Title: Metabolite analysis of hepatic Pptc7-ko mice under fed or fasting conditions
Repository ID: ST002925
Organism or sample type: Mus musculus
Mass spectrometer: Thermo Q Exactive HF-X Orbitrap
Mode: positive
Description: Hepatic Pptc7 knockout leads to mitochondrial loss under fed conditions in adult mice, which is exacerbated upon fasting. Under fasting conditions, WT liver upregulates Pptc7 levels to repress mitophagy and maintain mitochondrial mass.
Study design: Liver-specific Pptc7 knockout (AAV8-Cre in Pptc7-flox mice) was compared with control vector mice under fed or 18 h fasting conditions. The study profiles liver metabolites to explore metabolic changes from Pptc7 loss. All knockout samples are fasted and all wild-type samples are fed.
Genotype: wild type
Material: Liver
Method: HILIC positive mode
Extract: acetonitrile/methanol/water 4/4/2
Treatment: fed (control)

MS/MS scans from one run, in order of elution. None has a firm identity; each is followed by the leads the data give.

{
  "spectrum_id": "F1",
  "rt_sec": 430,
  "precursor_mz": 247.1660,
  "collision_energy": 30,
  "ms2": [[124.087, 100, "C6H10N3+"], [148.087, 3], [165.113, 3]]
}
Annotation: Ion formula probably C12H19N6+. (p = 0.74)

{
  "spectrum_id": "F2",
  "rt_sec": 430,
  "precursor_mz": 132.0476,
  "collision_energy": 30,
  "ms2": [[72.045, 84, "C3H6NO+ loss of C2H4S"], [132.048, 100, "C5H10NOS+ (precursor)"]]
}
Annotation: C5H10NOS+; most likely C5H9NOS as [M+H]+. No structure assigned. (p = 0.87)

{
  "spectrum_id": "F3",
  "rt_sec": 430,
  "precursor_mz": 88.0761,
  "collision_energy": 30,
  "ms2": [[53.003, 5], [56.971, 4], [57.053, 4], [58.066, 6, "C3H8N+ loss of CH2O"], [59.050, 25, "C3H7O+ loss of CH3N"], [60.081, 4, "C3H10N+ loss of CO"], [66.094, 4], [70.066, 40, "C4H8N+ loss of H2O"], [71.050, 7, "C4H7O+ loss of NH3"], [71.086, 26], [72.998, 5], [88.076, 100, "C4H10NO+ (precursor)"]]
}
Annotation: C4H10NO+; most likely C4H9NO as [M+H]+. No structure assigned. (p = 0.80).
Structure candidates for C4H9NO [M+H]+, most likely first: 0.17 Morpholine, C1COCCN1; 0.13 Isobutyramide, CC(C)C(N)=O; 0.07 3,3-dimethylaziridin-2-ol, CC1(C)NC1O; 0.07 3-aminobut-3-en-2-ol, C=C(N)C(C)O; 0.05 2,3,3-trimethyloxaziridine, CN1OC1(C)C; 0.51 something else

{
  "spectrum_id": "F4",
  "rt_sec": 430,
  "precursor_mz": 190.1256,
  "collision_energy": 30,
  "ms2": [[61.011, 5, "C2H5S+"], [112.112, 3], [130.123, 86, "C7H16NO+ loss of C2H4S"], [190.126, 100, "C9H20NOS+ (precursor)"]]
}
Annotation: C9H20NOS+; most likely C9H19NOS as [M+H]+. No structure assigned. (p = 0.81).
Structure candidates for C9H19NOS [M+H]+, most likely first: 0.05 N-(2-sulfanylethyl)heptanamide, CCCCCCC(=O)NCCS; 0.05 CC(=O)CCCCCNCCS (in silico); 0.90 something else

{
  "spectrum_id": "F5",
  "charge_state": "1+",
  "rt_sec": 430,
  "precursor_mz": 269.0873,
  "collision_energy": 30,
  "ms2": [[104.993, 20], [137.046, 100, "C5H5N4O+ from *n1cnc2c(=O)nc[nH]c21"]]
}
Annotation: Likely Inosine, O=c1nc[nH]c2c1ncn2C1OC(CO)C(O)C1O (C10H12N4O5, [M+H]+). Class: Purine nucleosides. (p = 0.74).
Structure candidates for C10H12N4O5 [M+H]+, most likely first: 0.74 Inosine, O=c1nc[nH]c2c1ncn2C1OC(CO)C(O)C1O; 0.10 Allopurinol riboside, OCC1OC(n2ncc3c(O)ncnc32)C(O)C1O; 0.16 something else

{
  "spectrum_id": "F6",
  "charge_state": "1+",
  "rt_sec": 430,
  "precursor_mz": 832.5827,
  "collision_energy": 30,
  "ms2": [[86.097, 8, "C5H12N+"], [146.982, 5, "C2H5NaO4P+"], [184.073, 100], [649.515, 3]]
}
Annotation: Ion formula probably C46H84NNaO8P+. Class: Glycerophospholipids. This ion alone may not settle the call. (p = 0.90)

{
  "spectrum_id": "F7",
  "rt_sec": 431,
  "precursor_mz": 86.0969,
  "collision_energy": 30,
  "ms2": [[56.050, 14, "C3H6N+ loss of C2H6"], [71.074, 100], [86.097, 89, "C5H12N+ (precursor)"]]
}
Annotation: Ion formula probably C5H12N+. (p = 0.84).
Structure candidates, most likely first: 0.17 n,n,n-trimethylethenaminium, C=C[N+](C)(C)C as [M]+; 0.07 diethyl(methanidylidene)azanium, [CH-]=[N+](CC)CC as [M+H]+; 0.03 N-ethenyl-N-methylethanamine, C=CN(C)CC as [M+H]+; 0.73 something else

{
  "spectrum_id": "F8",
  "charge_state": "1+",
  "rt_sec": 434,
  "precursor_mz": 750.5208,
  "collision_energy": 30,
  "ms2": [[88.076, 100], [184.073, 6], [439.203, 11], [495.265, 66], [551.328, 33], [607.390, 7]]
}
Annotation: Low-mass fragments fit 88.076 C4H10NO+. Ranked ion formulas (unconfirmed): C46H73NO5P+, score 0.28. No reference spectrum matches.

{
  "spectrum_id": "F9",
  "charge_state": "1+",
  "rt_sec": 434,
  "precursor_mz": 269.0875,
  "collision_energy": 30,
  "ms2": [[104.993, 100], [137.046, 68, "C5H5N4O+ from *n1cnc2c(=O)nc[nH]c21"], [186.995, 5]]
}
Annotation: Likely Inosine, O=c1nc[nH]c2c1ncn2C1OC(CO)C(O)C1O (C10H12N4O5, [M+H]+). Class: Purine nucleosides. (p = 0.73).
Structure candidates for C10H12N4O5 [M+H]+, most likely first: 0.73 Inosine, O=c1nc[nH]c2c1ncn2C1OC(CO)C(O)C1O; 0.10 Allopurinol riboside, OCC1OC(n2ncc3c(O)ncnc32)C(O)C1O; 0.17 something else

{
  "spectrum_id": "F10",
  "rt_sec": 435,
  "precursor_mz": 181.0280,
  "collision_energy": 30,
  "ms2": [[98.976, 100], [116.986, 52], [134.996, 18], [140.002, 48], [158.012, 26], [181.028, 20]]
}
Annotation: Likely calcium adduct ion: CaC6H9N2O2+. (p = 0.89)

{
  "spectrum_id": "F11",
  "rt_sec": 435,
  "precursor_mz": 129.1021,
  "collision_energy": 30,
  "ms2": [[59.061, 14, "C2H7N2+ loss of C4H6O"], [68.050, 6, "C4H6N+ loss of C2H7NO"], [70.066, 6, "C4H8N+ loss of C2H5NO"], [71.050, 6, "C4H7O+ loss of C2H6N2"], [71.061, 1], [85.076, 4, "C4H9N2+ loss of C2H4O"], [88.076, 2, "C4H10NO+ loss of C2H3N"], [111.092, 32, "C6H11N2+ loss of H2O"], [112.076, 3, "C6H10NO+ loss of NH3"], [129.102, 100, "C6H13N2O+ (precursor)"]]
}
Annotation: C6H13N2O+; most likely C6H12N2O as [M+H]+. No structure assigned. (p = 0.77)

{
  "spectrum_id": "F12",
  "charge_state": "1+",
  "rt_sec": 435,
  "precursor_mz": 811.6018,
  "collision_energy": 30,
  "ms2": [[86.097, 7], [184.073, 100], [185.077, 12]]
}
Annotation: Probably PC 38:4, C46H84NO8P, as [M+H]+. The selected precursor is its M+1 isotope peak. (p = 0.85)

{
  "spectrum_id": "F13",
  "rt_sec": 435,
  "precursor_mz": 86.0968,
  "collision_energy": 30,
  "ms2": [[56.050, 13, "C3H6N+ loss of C2H6"], [71.074, 100], [86.097, 89, "C5H12N+ (precursor)"]]
}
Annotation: Ion formula probably C5H12N+. (p = 0.84).
Structure candidates, most likely first: 0.17 n,n,n-trimethylethenaminium, C=C[N+](C)(C)C as [M]+; 0.07 diethyl(methanidylidene)azanium, [CH-]=[N+](CC)CC as [M+H]+; 0.03 N-ethenyl-N-methylethanamine, C=CN(C)CC as [M+H]+; 0.73 something else

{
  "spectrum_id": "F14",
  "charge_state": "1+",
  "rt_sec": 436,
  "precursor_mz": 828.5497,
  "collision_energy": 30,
  "ms2": [[67.055, 3], [71.074, 4], [71.086, 3], [81.070, 4], [86.097, 41, "C5H12N+"], [91.055, 4], [93.070, 4], [95.086, 5, "C7H11+"], [131.085, 3], [146.982, 100, "C2H5NaO4P+"], [184.073, 10], [188.008, 3], [441.237, 4], [513.237, 7, "C27H39NaO6P+"], [623.502, 12], [645.484, 75]]
}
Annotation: C46H80NNaO8P+; most likely C46H80NO8P as [M+Na]+. No structure assigned. Class: Glycerophospholipids. (p = 0.88)

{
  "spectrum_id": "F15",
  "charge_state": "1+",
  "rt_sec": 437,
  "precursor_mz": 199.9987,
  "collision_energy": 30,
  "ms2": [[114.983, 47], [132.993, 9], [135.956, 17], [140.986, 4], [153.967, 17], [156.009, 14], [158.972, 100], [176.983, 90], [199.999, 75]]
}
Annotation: Likely inorganic or metal-containing ion. (p = 0.80)

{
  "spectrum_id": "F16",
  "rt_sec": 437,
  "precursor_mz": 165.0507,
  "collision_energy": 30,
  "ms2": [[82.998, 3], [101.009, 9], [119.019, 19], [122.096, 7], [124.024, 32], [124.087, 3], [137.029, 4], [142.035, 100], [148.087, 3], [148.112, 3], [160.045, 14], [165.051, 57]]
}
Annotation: Likely magnesium adduct ion: MgC6H9N2O2+. (p = 0.94)

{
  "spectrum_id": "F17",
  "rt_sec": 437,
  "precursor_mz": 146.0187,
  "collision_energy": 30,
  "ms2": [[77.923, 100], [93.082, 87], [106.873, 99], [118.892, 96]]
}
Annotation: Likely inorganic or metal-containing ion. (p = 0.65)

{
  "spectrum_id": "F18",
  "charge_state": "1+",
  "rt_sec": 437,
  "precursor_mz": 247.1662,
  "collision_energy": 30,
  "ms2": [[104.993, 3], [124.087, 100, "C6H10N3+"], [148.087, 3], [165.113, 3]]
}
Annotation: Ion formula probably C12H19N6+. (p = 0.74)

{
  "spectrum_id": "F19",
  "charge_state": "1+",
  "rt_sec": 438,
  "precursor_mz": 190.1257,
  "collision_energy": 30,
  "ms2": [[61.011, 6, "C2H5S+"], [112.112, 3], [130.123, 87, "C7H16NO+ loss of C2H4S"], [190.126, 100, "C9H20NOS+ (precursor)"]]
}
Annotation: C9H20NOS+; most likely C9H19NOS as [M+H]+. No structure assigned. (p = 0.81).
Structure candidates for C9H19NOS [M+H]+, most likely first: 0.05 N-(2-sulfanylethyl)heptanamide, CCCCCCC(=O)NCCS; 0.05 CC(=O)CCCCCNCCS (in silico); 0.90 something else

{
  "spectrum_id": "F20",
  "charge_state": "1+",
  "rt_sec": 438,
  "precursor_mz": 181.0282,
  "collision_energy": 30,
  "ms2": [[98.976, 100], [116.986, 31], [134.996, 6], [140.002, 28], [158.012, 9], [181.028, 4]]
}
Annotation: Likely calcium adduct ion: CaC6H9N2O2+. (p = 0.89)

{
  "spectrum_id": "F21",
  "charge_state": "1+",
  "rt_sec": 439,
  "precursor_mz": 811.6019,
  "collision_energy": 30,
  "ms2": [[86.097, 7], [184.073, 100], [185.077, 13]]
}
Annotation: Probably PC 38:4, C46H84NO8P, as [M+H]+. The selected precursor is its M+1 isotope peak. (p = 0.88)

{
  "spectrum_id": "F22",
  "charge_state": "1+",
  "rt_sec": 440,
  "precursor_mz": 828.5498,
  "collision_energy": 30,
  "ms2": [[67.055, 3], [71.074, 4], [71.086, 3], [81.070, 5, "C6H9+"], [86.097, 48, "C5H12N+"], [91.055, 4, "C7H7+"], [93.070, 3], [95.086, 6, "C7H11+"], [109.101, 3], [131.085, 3], [146.982, 100, "C2H5NaO4P+"], [184.073, 51], [188.008, 4], [441.237, 3], [513.237, 5, "C27H39NaO6P+"], [623.502, 10], [645.485, 68]]
}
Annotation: C46H80NNaO8P+; most likely C46H80NO8P as [M+Na]+. No structure assigned. Class: Glycerophospholipids. (p = 0.83)
